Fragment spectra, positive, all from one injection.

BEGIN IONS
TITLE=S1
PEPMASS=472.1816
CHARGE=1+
313.107 37 C18H17O5+ loss of C3H13NO6
331.118 38 C18H19O6+ loss of C3H11NO5
359.113 54 C19H19O7+ loss of C2H11NO4
373.127 42 C20H21O7+ loss of CH9NO4
377.124 40 C19H21O8+ loss of C2H9NO3
391.140 58 C20H23O8+ loss of CH7NO3
409.152 43
419.128 70
437.143 100
455.156 61 C21H27O11+ loss of NH3
END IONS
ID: Likely formula C21H26O11 ([M+NH4]+, ion C21H30NO11+). Confidence 0.97. Retention time: 3.8 min.

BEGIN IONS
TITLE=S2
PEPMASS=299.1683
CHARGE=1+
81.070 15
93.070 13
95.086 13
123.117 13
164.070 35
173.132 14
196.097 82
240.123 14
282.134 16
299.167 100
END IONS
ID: Best ion formula, uncertain: C16H27O3S+. A better scan would help confirm this. Retention time: 3.8 min.

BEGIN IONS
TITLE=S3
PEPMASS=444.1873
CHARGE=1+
331.119 46 C18H19O6+ loss of C2H11NO4
345.134 48 C19H21O6+ loss of CH9NO4
349.130 42 C18H21O7+ loss of C2H9NO3
363.108 37 C18H19O8+ loss of C2H11NO2
363.145 54 C19H23O7+ loss of CH7NO3
391.139 82 C20H23O8+ loss of 2 H2O + NH3
409.110 47
409.155 100
427.167 57
444.182 40 C20H30NO10+ (precursor)
END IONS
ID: Ion formula C20H30NO10+; adduct and structure open. Confidence 0.99. Retention time: 3.8 min.

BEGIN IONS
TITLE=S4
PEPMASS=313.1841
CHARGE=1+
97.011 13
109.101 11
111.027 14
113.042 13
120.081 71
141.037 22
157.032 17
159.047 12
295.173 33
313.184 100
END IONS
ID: Losses from the precursor: H2O to 295.173. Low-mass fragments fit 109.101 C8H13+. Formula: undetermined. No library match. Retention time: 3.8 min.

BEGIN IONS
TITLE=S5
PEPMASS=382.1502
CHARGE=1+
111.044 56 C6H7O2+
319.119 39 C17H19O6+ loss of CH5NO2
329.139 43
347.114 61 C18H19O7+ loss of H2O + NH3
347.150 67
350.123 60 C17H20NO7+ loss of CH4O
364.141 65 C18H22NO7+ loss of H2O
365.126 93
365.161 64
382.150 100 C18H24NO8+ (precursor)
END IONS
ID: Ion formula C18H24NO8+; adduct and structure open. Confidence 1.00. Retention time: 3.9 min.

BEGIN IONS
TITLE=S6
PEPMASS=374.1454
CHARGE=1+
86.097 44
215.139 80
279.087 46 C14H15O6+ loss of C2H9NO3
293.102 52 C15H17O6+ loss of CH7NO3
293.138 47
311.113 74 C15H19O7+ loss of CH5NO2
321.134 63
339.107 100 C16H19O8+ loss of H2O + NH3
339.144 98
357.117 67 C16H21O9+ loss of NH3
END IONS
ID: Ion formula C16H24NO9+; adduct and structure open. A better scan would help confirm this. Confidence 0.94. Retention time: 3.9 min.

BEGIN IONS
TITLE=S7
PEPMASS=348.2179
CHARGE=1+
101.060 4 C5H9O2+
109.065 12 C7H9O+
123.081 4
169.086 42 C9H13O3+ loss of C11H17NO
210.076 4 C10H12NO4+ loss of C10H18
225.075 4
307.127 3
313.128 4
330.139 3
348.218 100 C20H30NO4+ (precursor)
END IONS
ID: Best ion formula, uncertain: C20H30NO4+. Confidence 0.75. Retention time: 3.9 min.

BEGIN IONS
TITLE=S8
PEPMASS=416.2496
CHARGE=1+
59.049 18 C3H7O+
87.044 3
89.060 35 C4H9O2+
117.055 100 C5H9O3+
133.086 23 C6H13O3+
161.081 10 C7H13O4+
177.112 7 C8H17O4+
381.117 3
399.222 11 C17H35O10+ loss of NH3
416.244 4
END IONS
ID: [M+NH4]+ of C17H34O10; a weak lead is COC(=O)COCCOCCOCCOCCOCCOCCOCCO or something close to it. Likely class: Carboxylic acids and derivatives. Confidence 0.52. Retention time: 3.9 min.
Structure candidates for C17H34O10 [M+NH4]+, most likely first: COC(=O)COCCOCCOCCOCCOCCOCCOCCO: 0.38 | something else: 0.62

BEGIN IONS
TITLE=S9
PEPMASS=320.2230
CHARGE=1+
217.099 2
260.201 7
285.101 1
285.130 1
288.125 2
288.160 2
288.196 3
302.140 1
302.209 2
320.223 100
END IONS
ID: Best ion formula, uncertain: C19H30NO3+. Retention time: 3.9 min.

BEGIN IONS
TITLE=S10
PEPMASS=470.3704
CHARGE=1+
96.081 4
114.092 12 C6H12NO+
209.165 14 C12H21N2O+
226.191 5 C12H24N3O+
227.175 3
228.160 5 C12H22NO3+
322.249 19 C18H32N3O2+ loss of C6H16N2O2
340.259 3
435.332 42 C24H43N4O3+ loss of H2O + NH3
453.343 100 C24H45N4O4+ loss of NH3
END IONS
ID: Tentatively O=C1CCCCCNC(=O)CCCCCNC(=O)CCCCCNC(=O)CCCCCN1 (C24H44N4O4, [M+NH4]+). Likely class: Lactams. Confidence 0.63. Retention time: 3.9 min.
Structure candidates for C24H44N4O4 [M+NH4]+, most likely first: O=C1CCCCCNC(=O)CCCCCNC(=O)CCCCCNC(=O)CCCCCN1: 0.63 | something else: 0.37

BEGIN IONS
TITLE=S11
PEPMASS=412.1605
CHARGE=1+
155.070 49 C8H11O3+
331.118 44 C18H19O6+ loss of CH7NO3
349.129 49 C18H21O7+ loss of CH5NO2
359.150 36
377.125 78 C19H21O8+ loss of H2O + NH3
377.160 50
380.133 32 C18H22NO8+ loss of CH4O
394.144 35
395.130 100
395.173 31
END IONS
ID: Ion formula C19H26NO9+; adduct and structure open. Confidence 0.95. Retention time: 3.9 min.

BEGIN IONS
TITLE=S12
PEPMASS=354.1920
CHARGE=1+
94.065 10 C6H8N+
95.086 11 C7H11+
102.055 18 C4H8NO2+
294.170 69 C16H24NO4+ loss of C2H4O2
319.118 11
319.155 7 C18H23O5+ loss of H2O + NH3
322.130 10
336.144 12
337.132 19
354.191 100 C18H28NO6+ (precursor)
END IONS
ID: Best ion formula, uncertain: C18H28NO6+. Confidence 0.76. Retention time: 4.0 min.

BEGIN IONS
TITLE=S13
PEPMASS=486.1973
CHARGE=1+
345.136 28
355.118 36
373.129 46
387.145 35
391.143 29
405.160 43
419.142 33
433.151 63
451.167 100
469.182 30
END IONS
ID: Ion formula C22H32NO11+; adduct and structure open. Retention time: 4.1 min.

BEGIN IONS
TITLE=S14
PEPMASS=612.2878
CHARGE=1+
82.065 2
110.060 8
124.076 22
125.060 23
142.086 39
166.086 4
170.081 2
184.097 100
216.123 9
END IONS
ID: Tentative formulas, best first: C26H46NO15+ (100% of fragment height). Under C26H46NO15+: fragments: 216.123 C10H18NO4+, 184.097 C9H14NO3+, 125.060 C7H9O2+. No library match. Retention time: 4.1 min.

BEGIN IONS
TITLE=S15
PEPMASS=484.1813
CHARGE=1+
343.119 35 C19H19O6+ loss of C3H11NO5
371.110 36
389.121 53
403.138 59 C21H23O8+ loss of CH7NO3
417.118 36 C21H21O9+ loss of CH9NO2
421.150 36 C21H25O9+ loss of CH5NO2
431.124 58
435.130 37 C21H23O10+ loss of CH7NO
449.138 100
467.154 60 C22H27O11+ loss of NH3
END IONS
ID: Likely formula C22H26O11 ([M+NH4]+, ion C22H30NO11+). Confidence 0.78. Retention time: 4.1 min.

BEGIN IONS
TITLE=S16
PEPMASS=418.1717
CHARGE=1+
277.107 35 C15H17O5+ loss of C3H11NO5
305.102 42 C16H17O6+ loss of C2H11NO4
319.118 34 C17H19O6+ loss of CH9NO4
323.113 60 C16H19O7+ loss of C2H9NO3
337.128 59 C17H21O7+ loss of CH7NO3
351.107 47 C17H19O8+ loss of CH9NO2
355.139 42 C17H23O8+ loss of CH5NO2
365.123 56 C18H21O8+ loss of 2 H2O + NH3
383.132 100
401.139 37
END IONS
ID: Likely formula C18H24O10 ([M+NH4]+, ion C18H28NO10+). Confidence 0.93. Retention time: 4.1 min.

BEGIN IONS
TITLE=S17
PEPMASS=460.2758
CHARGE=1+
59.049 18 C3H7O+
87.044 4
89.060 39 C4H9O2+ (piece *CCOCCO)
117.055 100 C5H9O3+
133.086 26 C6H13O3+ (piece *CCOCCOCCO)
161.081 11 C7H13O4+
177.112 9 C8H17O4+ (piece *CCOCCOCCOCCO)
407.129 4
425.140 5
443.247 9
END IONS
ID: Likely COC(=O)COCCOCCOCCOCCOCCOCCOCCOCCO (C19H38O11, [M+NH4]+). Likely class: Carboxylic acids and derivatives. Confidence 0.72. Retention time: 4.1 min.
Structure candidates for C19H38O11 [M+NH4]+, most likely first: COC(=O)COCCOCCOCCOCCOCCOCCOCCOCCO: 0.72 | O=C(O)CCOCCOCCOCCOCCOCCOCCOCCOCCO: 0.05 | something else: 0.23

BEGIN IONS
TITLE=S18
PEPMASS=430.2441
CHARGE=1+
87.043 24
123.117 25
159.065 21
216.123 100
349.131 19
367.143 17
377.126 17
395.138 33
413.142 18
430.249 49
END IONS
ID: Low-mass fragments fit 123.117 C9H15+. Formula: undetermined. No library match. Retention time: 4.1 min.

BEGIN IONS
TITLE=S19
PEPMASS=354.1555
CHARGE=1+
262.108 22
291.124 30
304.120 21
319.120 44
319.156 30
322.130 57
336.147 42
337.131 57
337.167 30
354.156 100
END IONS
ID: Ion formula C17H24NO7+; adduct and structure open. Retention time: 4.2 min.

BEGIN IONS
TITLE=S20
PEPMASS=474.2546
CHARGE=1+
59.049 21 C3H7O+
103.039 52 C4H7O3+
103.076 7 C5H11O2+
117.055 100 C5H9O3+
147.065 7 C6H11O4+
161.081 12 C7H13O4+
361.129 5
421.151 5
439.169 7
474.257 6 C19H40NO12+ (precursor)
END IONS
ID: Tentatively COC(=O)COCCOCCOCCOCCOCCOCCOCCOCC(=O)O (C19H36O12, [M+NH4]+). Likely class: Carboxylic acids and derivatives. Confidence 0.69. Retention time: 4.2 min.
Structure candidates for C19H36O12 [M+NH4]+, most likely first: COC(=O)COCCOCCOCCOCCOCCOCCOCCOCC(=O)O: 0.69 | something else: 0.31

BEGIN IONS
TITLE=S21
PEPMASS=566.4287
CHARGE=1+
96.081 7 C6H10N+
114.092 32 C6H12NO+
209.165 24 C12H21N2O+
226.192 8 C12H24N3O+
228.160 11 C12H22NO3+
322.249 18 C18H32N3O2+
339.276 6 C18H35N4O2+
435.332 15 C24H43N4O3+ loss of C6H13NO2
548.416 34 C30H54N5O4+ loss of H2O
566.427 100 C30H56N5O5+ (precursor)
END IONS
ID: Tentatively O=C1CCCCCNC(=O)CCCCCNC(=O)CCCCCNC(=O)CCCCCNC(=O)CCCCCN1 (C30H55N5O5, [M+H]+). Confidence 0.58. Retention time: 4.3 min.
Structure candidates for C30H55N5O5 [M+H]+, most likely first: O=C1CCCCCNC(=O)CCCCCNC(=O)CCCCCNC(=O)CCCCCNC(=O)CCCCCN1: 0.58 | something else: 0.42

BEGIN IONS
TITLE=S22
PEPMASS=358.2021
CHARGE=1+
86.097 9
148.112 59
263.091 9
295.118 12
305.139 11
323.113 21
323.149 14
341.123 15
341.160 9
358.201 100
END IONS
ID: Best ion formula, uncertain: C21H28NO4+. This spectrum alone may not be enough to confirm it. Retention time: 4.3 min.

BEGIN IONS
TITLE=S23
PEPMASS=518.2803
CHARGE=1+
59.049 21 C3H7O+
87.044 7 C4H7O2+
89.060 8 C4H9O2+
103.039 53 C4H7O3+
103.076 5 C5H11O2+
117.055 100 C5H9O3+
133.086 5 C6H13O3+
147.065 5 C6H11O4+
161.081 10 C7H13O4+
405.113 4
END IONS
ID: Tentatively COC(=O)COCCOCCOCCOCCOCCOCCOCCOCCOCC(=O)O (C21H40O13, [M+NH4]+). Likely class: Carboxylic acids and derivatives. Confidence 0.63. Retention time: 4.4 min.
Structure candidates for C21H40O13 [M+NH4]+, most likely first: COC(=O)COCCOCCOCCOCCOCCOCCOCCOCCOCC(=O)O: 0.63 | something else: 0.37

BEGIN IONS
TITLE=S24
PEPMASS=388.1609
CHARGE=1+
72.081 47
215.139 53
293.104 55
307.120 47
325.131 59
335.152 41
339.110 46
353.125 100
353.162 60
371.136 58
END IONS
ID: Ion formula C17H26NO9+; adduct and structure open. A better scan would help confirm this. Retention time: 4.4 min.

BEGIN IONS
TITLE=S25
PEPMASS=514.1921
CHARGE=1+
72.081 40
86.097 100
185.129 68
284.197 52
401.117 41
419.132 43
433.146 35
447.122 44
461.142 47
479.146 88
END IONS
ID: Low-mass fragments fit 86.097 C5H12N+, 72.081 C4H10N+. Formula: undetermined. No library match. Retention time: 4.4 min.

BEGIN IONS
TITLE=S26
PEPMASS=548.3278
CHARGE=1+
59.049 23 C3H7O+
87.044 5 C4H7O2+
89.060 47 C4H9O2+
99.044 4 C5H7O2+
109.065 4 C7H9O+
117.055 100 C5H9O3+
133.086 33 C6H13O3+
161.081 10 C7H13O4+
177.112 11 C8H17O4+
513.178 5
END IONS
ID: Tentatively COC(=O)COCCOCCOCCOCCOCCOCCOCCOCCOCCOCCO (C23H46O13, [M+NH4]+). Likely class: Carboxylic acids and derivatives. Confidence 0.70. Retention time: 4.4 min.
Structure candidates for C23H46O13 [M+NH4]+, most likely first: COC(=O)COCCOCCOCCOCCOCCOCCOCCOCCOCCOCCO: 0.70 | O=C(O)CCOCCOCCOCCOCCOCCOCCOCCOCCOCCOCCO: 0.04 | something else: 0.26

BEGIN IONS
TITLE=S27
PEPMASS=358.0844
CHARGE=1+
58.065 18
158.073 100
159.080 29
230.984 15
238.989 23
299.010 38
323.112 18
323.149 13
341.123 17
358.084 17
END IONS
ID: Probably not a sample metabolite as such: calcium adduct ion, CaC10H24NO8S+. Confidence 0.54. Retention time: 4.5 min.

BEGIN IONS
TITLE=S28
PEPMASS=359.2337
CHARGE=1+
107.086 16 C8H11+
122.097 16 C8H12N+
133.101 16 C10H13+
135.080 22 C9H11O+
149.096 17 C10H13O+
161.096 19 C11H13O+ loss of C10H18N2O2
164.107 15 C10H14NO+ loss of C11H17NO2
176.107 11 C11H14NO+ loss of C10H17NO2
205.134 47 C12H17N2O+ loss of C9H14O2
359.234 100 C21H31N2O3+ (precursor)
END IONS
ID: Likely formula C21H30N2O3 ([M+H]+, ion C21H31N2O3+). Confidence 0.80. Retention time: 4.6 min.

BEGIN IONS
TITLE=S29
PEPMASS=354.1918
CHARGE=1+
88.038 30 C3H6NO2+
94.065 10 C6H8N+
95.086 26 C7H11+
308.186 83 C17H26NO4+ loss of CH2O2
319.118 12
319.154 12 C18H23O5+ loss of H2O + NH3
322.129 11
337.129 16
337.166 13 C18H25O6+ loss of NH3
354.192 100 C18H28NO6+ (precursor)
END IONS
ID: Likely formula C18H27NO6 ([M+H]+, ion C18H28NO6+). Confidence 0.90. Retention time: 4.6 min.

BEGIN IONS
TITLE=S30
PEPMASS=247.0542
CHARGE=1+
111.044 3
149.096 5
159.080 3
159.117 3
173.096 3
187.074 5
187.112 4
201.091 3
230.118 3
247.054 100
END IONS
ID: Formula: undetermined. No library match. Retention time: 4.6 min.

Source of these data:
Listed for the study as a whole: environmental samples, Synechococcus
Mass spectrometer: Q Exactive
Material: marine DOM extract with 5 ug/mL algae extract added
Method: positive mode, Q Exactive, MS2 DDA
Study: DOM LCMS Interlab Ring Trial - Lab 2
